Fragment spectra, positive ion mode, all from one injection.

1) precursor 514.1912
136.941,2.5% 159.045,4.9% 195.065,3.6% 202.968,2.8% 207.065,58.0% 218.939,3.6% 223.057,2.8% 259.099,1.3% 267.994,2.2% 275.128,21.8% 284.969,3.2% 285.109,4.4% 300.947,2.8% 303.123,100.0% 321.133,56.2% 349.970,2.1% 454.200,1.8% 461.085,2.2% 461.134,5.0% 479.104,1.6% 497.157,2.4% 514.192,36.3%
Fragments: 303.123 C17H19O5+, 207.065 C11H11O4+. [M+NH4]+ of C23H28O12; a weak lead is mycophenolic acid acyl glucuronide, COc1c(C)c2c(c(O)c1CC=C(C)CCC(=O)OC1OC(C(=O)O)C(O)C(O)C1O)C(=O)OC2 or something close to it. Likely class: Organooxygen compounds. It comes off at 0.4 min.
Candidates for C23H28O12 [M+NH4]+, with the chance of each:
mycophenolic acid acyl glucuronide, COc1c(C)c2c(c(O)c1CC=C(C)CCC(=O)OC1OC(C(=O)O)C(O)C(O)C1O)C(=O)OC2: 68%
mycophenolic acid glucuronide, COc1c(C)c2c(c(OC3OC(C(=O)O)C(O)C(O)C3O)c1CC=C(C)CCC(=O)O)C(=O)OC2: 14%
not listed: 18%

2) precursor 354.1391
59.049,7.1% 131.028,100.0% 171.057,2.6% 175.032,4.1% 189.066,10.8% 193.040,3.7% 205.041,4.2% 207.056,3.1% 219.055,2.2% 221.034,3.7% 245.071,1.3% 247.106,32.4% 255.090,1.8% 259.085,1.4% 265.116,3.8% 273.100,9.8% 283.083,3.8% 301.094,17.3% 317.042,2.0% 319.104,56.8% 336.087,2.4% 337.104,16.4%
Precursor loses H2O + NH3 to 319.104. By mass alone: 59.049 C3H7O+. It comes off at 0.3 min.

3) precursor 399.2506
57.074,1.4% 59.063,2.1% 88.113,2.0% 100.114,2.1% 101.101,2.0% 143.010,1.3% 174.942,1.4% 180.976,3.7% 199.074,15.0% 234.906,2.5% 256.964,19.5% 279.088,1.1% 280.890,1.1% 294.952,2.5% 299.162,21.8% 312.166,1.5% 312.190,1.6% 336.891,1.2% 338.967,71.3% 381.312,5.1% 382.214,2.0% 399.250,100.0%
Tentative composition C18H40O7P+. It comes off at 0.2 min.

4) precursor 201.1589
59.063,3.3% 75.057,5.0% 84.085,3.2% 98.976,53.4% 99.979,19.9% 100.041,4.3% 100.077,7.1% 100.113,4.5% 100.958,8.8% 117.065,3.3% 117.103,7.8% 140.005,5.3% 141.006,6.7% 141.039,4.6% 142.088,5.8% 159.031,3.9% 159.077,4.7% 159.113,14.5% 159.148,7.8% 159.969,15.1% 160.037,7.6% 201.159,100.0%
Precursor loses C2H2O to 159.148, C3H6 to 159.113. By mass alone: 100.113 C6H14N+. It comes off at 0.2 min.

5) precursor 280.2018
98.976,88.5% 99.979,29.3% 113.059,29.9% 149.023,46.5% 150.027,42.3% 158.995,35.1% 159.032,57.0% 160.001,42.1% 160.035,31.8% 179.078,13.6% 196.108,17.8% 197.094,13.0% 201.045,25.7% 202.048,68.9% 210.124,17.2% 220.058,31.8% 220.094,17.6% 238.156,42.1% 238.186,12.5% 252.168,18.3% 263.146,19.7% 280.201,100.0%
Precursor loses C3H6 to 238.156. It comes off at 0.2 min.

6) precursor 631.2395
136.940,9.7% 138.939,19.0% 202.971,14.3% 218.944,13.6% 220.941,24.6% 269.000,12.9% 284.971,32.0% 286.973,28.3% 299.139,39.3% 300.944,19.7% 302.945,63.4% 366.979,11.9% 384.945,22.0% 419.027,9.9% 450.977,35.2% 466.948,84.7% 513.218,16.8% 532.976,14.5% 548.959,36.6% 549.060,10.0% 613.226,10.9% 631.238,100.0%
Tentative composition C33H35N4O9+. A better scan would help confirm this. It comes off at 0.4 min.

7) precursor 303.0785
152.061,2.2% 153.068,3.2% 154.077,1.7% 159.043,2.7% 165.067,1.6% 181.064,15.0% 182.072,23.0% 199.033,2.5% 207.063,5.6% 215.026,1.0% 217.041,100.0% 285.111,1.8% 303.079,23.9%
Tentative composition C17H16ClO3+. It comes off at 0.3 min.
Candidates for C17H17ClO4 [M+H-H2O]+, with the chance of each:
Fenirofibrate, CC(C)(Oc1ccc(C(O)c2ccc(Cl)cc2)cc1)C(=O)O: 30%
not listed: 70%

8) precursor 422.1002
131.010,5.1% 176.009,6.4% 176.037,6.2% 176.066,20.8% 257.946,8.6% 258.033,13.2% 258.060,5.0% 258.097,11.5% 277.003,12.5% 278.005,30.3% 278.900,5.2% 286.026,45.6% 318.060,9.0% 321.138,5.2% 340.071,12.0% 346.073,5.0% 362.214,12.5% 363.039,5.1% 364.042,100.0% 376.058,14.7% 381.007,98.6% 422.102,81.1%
Precursor loses C2H6O to 376.058. Peaks explained: 376.058 C18H15ClNO6+, 318.060 C15H12NO7+, 286.026 C15H9ClNO3+, 278.005 C9H9ClNO7+, 258.097 C11H16NO6+, 258.033 C14H9ClNO2+. Tentative composition C20H21ClNO7+. It comes off at 0.4 min.

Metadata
Sample origin: Homo sapiens
Clinical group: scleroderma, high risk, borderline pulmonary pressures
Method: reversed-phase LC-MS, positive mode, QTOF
Treatment: rest
Material: plasma
Dataset: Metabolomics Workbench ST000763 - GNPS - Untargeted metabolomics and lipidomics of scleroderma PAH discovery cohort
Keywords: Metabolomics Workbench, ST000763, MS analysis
